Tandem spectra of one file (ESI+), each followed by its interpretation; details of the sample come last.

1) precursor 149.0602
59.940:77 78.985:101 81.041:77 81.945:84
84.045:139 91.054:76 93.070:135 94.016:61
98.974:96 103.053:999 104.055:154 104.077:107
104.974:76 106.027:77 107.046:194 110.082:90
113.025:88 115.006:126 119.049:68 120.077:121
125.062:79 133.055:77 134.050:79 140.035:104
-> Likely formula C9H8O2 ([M+H]+, ion C9H9O2+). Estimated probability 0.82. tR 0.5 min.
Fragment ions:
- 91.054: C7H7+ loss of C2H2O2
- 93.070: C7H9+ loss of C2O2
- 103.053: C8H7+ loss of CH2O2
- 119.049: C8H7O+ loss of CH2O

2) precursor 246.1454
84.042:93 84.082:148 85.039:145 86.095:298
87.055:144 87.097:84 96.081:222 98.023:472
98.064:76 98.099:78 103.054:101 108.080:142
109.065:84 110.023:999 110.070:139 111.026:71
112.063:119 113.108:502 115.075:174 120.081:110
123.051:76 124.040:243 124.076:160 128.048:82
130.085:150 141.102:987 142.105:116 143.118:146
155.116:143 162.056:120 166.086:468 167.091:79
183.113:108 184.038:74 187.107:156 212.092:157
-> [M+H]+ of C10H19N3O4; a weak lead is Asn-Leu, CC(C)CC(NC(=O)C(N)CC(N)=O)C(=O)O or something close to it. Estimated probability 0.60. tR 0.5 min.
Fragment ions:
- 85.039: C3H5N2O+ loss of C7H15NO3
- 86.095: C5H12N+ loss of C5H8N2O4
- 87.055: C3H7N2O+ loss of C7H13NO3
- 96.081: C6H10N+ loss of C4H10N2O4
- 98.023: C4H4NO2+ loss of C6H16N2O2
- 103.054: C8H7+ loss of C2H13N3O4
- 108.080: C7H10N+ loss of C3H10N2O4
- 109.065: C7H9O+ loss of C3H11N3O3
- 110.023: C5H4NO2+ loss of C5H16N2O2
- 110.070: C5H8N3+ loss of C5H12O4
- 113.108: C6H13N2+ loss of C4H7NO4
- 115.075: C6H11O2+ loss of C4H9N3O2
- 120.081: C8H10N+ loss of C2H10N2O4
- 124.040: C6H6NO2+ loss of C4H14N2O2
- 124.076: C7H10NO+ loss of C3H10N2O3
- 128.048: C9H6N+ loss of CH14N2O4
- 130.085: C6H12NO2+ loss of C4H8N2O2
- 141.102: C7H13N2O+ loss of C3H7NO3
- 143.118: C7H15N2O+ loss of C3H5NO3
- 166.086: C9H12NO2+ loss of CH8N2O2
- 183.113: C9H15N2O2+ loss of CH5NO2
- 187.107: C8H15N2O3+ loss of C2H5NO
Ranked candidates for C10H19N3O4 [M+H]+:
- 0.60 Asn-Leu, CC(C)CC(NC(=O)C(N)CC(N)=O)C(=O)O
- 0.04 Asparaginyl-Isoleucine, CCC(C)C(NC(=O)C(N)CC(N)=O)C(=O)O
- 0.36 not listed

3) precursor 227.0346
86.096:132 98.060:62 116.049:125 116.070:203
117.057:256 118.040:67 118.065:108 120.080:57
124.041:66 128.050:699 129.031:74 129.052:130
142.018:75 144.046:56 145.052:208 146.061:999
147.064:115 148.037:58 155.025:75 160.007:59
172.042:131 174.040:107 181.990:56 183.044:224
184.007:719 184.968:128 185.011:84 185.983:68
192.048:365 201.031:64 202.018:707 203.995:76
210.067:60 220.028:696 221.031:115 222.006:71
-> Probably not a sample metabolite as such: calcium adduct ion, CaC8H10N3ONa+. Estimated probability 0.55. tR 0.8 min.

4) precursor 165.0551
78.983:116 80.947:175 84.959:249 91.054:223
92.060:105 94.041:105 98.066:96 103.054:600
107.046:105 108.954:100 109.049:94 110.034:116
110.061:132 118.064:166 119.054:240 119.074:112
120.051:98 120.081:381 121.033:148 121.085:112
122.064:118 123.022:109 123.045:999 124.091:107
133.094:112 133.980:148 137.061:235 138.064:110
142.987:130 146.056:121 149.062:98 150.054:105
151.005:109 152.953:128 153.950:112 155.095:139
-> Mass differences fit CO to 137.061, C2H2O to 123.045, C2H2O3 to 91.054. Low-mass fragments fit 137.061 C8H9O2+, 123.045 C7H7O2+, 91.054 C7H7+. Commonly read as 91.054 (benzyl or tropylium), though other structures fit. tR 1.2 min.

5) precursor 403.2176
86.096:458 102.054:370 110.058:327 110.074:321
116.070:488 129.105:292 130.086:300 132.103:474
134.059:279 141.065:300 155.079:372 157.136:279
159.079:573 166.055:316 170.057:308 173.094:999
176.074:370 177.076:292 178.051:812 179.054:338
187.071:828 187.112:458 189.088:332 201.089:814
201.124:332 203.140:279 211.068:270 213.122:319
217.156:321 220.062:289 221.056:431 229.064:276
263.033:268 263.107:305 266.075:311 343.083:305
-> Low-mass fragments fit 132.103 C6H14NO2+, 116.070 C5H10NO2+, 102.054 C4H8NO2+, 86.096 C5H12N+. Commonly read as 86.096 (leucine or isoleucine immonium), though other structures fit. tR 1.3 min.

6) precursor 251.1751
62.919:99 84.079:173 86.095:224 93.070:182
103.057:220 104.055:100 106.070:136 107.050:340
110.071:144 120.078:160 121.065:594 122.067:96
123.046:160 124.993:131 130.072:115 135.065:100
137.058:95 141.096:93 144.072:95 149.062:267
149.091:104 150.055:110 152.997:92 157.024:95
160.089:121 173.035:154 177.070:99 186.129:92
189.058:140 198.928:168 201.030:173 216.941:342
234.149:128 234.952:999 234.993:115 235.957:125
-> Best ion formula, uncertain: C14H23N2O2+. Much of the strong signal is not assigned to this ion. tR 1.3 min.

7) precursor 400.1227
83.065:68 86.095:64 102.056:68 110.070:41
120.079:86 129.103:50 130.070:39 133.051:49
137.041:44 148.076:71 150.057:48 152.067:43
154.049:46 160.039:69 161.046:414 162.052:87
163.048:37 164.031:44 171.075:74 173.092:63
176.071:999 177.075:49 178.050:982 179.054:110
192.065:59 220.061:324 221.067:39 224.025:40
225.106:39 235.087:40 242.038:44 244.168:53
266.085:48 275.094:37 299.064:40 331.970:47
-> Best ion formula, uncertain: C17H22NO10+. Estimated probability 0.64. tR 1.3 min.
Fragment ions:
- 102.056: C4H8NO2+
- 148.076: C9H10NO+
- 154.049: C7H8NO3+
- 160.039: C9H6NO2+
- 176.071: C10H10NO2+
- 178.050: C9H8NO3+
- 192.065: C10H10NO3+
- 220.061: C11H10NO4+ loss of C6H12O6
- 266.085: C9H16NO8+ loss of C8H6O2

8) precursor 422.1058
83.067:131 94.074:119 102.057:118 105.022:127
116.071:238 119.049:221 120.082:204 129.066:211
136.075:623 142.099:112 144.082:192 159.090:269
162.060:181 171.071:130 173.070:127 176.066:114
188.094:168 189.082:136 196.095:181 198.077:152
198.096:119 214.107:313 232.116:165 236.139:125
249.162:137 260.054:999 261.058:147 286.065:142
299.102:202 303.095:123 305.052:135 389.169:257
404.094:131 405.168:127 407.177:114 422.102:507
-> Mass differences fit H2O to 404.094, C6H10O5 to 260.054. Low-mass fragments fit 120.082 C8H10N+, 116.071 C5H10NO2+. Commonly read as 120.082 (phenylalanine immonium), though other structures fit. tR 1.3 min.

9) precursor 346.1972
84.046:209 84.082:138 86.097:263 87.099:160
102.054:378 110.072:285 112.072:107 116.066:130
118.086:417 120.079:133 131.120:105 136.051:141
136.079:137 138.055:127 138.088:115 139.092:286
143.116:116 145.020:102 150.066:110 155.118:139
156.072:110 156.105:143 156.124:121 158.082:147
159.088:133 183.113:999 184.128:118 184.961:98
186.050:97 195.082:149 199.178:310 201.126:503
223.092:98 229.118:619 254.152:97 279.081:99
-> Best ion formula, uncertain: C15H28N3O6+. Estimated probability 0.58. tR 1.4 min.
Fragment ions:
- 84.046: C4H6NO+
- 84.082: C5H10N+
- 86.097: C5H12N+
- 102.054: C4H8NO2+
- 110.072: C5H8N3+
- 118.086: C5H12NO2+
- 136.051: C6H6N3O+
- 138.055: C7H8NO2+
- 138.088: C3H12N3O3+
- 150.066: C7H8N3O+ loss of C8H20O5
- 155.118: C8H15N2O+ loss of C7H13NO5
- 158.082: C7H12NO3+ loss of C8H16N2O3
- 183.113: C9H15N2O2+ loss of C6H13NO4
- 186.050: C6H8N3O4+ loss of C9H20O2
- 223.092: C7H15N2O6+ loss of C8H13N
- 229.118: C10H17N2O4+ loss of C5H11NO2
Ranked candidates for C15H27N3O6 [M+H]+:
- 0.15 Glu-Val-Val, CC(C)C(NC(=O)C(NC(=O)C(N)CCC(=O)O)C(C)C)C(=O)O
- 0.08 Asp-Ile-Val, CCC(C)C(NC(=O)C(N)CC(=O)O)C(=O)NC(C(=O)O)C(C)C
- 0.06 Leu-Asp-Val, CC(C)CC(N)C(=O)NC(CC(=O)O)C(=O)NC(C(=O)O)C(C)C
- 0.71 not listed

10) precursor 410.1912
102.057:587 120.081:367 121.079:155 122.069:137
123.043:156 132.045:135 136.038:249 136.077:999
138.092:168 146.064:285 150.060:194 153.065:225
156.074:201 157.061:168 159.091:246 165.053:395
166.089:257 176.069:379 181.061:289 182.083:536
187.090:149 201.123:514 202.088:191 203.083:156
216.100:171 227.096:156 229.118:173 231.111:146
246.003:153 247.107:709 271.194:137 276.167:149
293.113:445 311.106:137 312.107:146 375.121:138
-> Likely formula C19H27N3O7 ([M+H]+, ion C19H28N3O7+). Estimated probability 0.81. tR 1.4 min.
Fragment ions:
- 120.081: C8H10N+
- 123.043: C7H7O2+
- 132.045: C8H6NO+
- 136.038: C7H6NO2+
- 136.077: C8H10NO+
- 138.092: C8H12NO+
- 153.065: C7H9N2O2+
- 157.061: C6H9N2O3+
- 159.091: C10H11N2+
- 176.069: C10H10NO2+
- 181.061: C8H9N2O3+
- 201.123: C9H17N2O3+
- 202.088: C12H12NO2+
- 203.083: C11H11N2O2+
- 229.118: C10H17N2O4+ loss of C9H11NO3
- 231.111: C13H15N2O2+ loss of C6H13NO5
- 247.107: C13H15N2O3+ loss of C6H13NO4
- 293.113: C14H17N2O5+ loss of C5H11NO2
- 312.107: C14H18NO7+ loss of C5H10N2
Ranked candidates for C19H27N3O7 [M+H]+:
- 0.19 Val-Glu-Tyr, CC(C)C(N)C(=O)NC(CCC(=O)O)C(=O)NC(Cc1ccc(O)cc1)C(=O)O
- 0.09 Glu-Val-Tyr, CC(C)C(NC(=O)C(N)CCC(=O)O)C(=O)NC(Cc1ccc(O)cc1)C(=O)O
- 0.03 Tyr-Glu-Val, CC(C)C(NC(=O)C(CCC(=O)O)NC(=O)C(N)Cc1ccc(O)cc1)C(=O)O
- 0.03 CCCC(NC(=O)C(N)CCC(=O)O)C(=O)NC(Cc1ccc(O)cc1)C(=O)O (in silico)
- 0.66 not listed

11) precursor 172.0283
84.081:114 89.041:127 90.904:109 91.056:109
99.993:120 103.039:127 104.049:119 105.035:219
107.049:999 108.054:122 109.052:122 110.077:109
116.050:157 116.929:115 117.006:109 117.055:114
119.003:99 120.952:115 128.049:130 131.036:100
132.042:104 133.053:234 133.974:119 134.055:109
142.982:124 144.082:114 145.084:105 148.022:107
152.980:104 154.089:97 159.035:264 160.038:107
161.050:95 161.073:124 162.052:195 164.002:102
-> Unassigned. tR 1.5 min.

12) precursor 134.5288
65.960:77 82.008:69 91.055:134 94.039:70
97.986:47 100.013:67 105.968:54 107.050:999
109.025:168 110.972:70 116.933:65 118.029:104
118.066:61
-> No annotation. tR 1.5 min.

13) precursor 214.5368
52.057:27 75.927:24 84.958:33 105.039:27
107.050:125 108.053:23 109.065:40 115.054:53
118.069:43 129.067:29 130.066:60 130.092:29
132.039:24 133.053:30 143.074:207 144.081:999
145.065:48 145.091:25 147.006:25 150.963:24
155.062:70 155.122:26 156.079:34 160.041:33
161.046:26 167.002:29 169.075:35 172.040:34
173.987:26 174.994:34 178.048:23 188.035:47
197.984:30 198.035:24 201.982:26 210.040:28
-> Not annotated. tR 1.5 min.

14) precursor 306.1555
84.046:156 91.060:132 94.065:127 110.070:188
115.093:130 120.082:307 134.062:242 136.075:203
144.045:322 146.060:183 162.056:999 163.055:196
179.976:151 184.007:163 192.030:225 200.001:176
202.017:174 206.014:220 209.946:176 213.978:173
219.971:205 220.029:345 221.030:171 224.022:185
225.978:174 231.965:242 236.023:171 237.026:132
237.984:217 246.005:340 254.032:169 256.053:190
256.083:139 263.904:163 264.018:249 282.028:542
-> Low-mass fragments fit 120.082 C8H10N+, 94.065 C6H8N+. Commonly read as 120.082 (phenylalanine immonium), though other structures fit. tR 1.6 min.

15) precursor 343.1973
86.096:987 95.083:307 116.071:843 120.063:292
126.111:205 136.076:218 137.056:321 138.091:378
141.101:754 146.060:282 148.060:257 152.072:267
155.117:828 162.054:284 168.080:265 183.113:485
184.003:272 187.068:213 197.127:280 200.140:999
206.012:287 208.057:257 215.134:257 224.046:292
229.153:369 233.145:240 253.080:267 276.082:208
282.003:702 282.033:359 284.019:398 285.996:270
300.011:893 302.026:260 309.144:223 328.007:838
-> Low-mass fragments fit 152.072 C8H10NO2+, 116.071 C5H10NO2+, 86.096 C5H12N+. Commonly read as 86.096 (leucine or isoleucine immonium), though other structures fit. tR 1.8 min.

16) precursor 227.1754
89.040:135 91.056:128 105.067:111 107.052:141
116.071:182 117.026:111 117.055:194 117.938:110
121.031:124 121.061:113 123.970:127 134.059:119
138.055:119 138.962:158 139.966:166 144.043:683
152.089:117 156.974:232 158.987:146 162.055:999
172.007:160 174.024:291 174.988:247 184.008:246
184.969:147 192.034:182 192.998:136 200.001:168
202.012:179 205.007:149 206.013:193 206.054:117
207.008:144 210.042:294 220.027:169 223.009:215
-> Best ion formula, uncertain: C12H23N2O2+. Much of the strong signal is not assigned to this ion. tR 1.8 min.

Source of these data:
Species: Mus musculus
Acquired on: maXis
Sample metadata: treatment: pHMO in drinking water; time: day after treatment: d14; treatment stage: Post-treatment; method: C18 reverse phase, positive ESI LC-MS/MS; material: feces
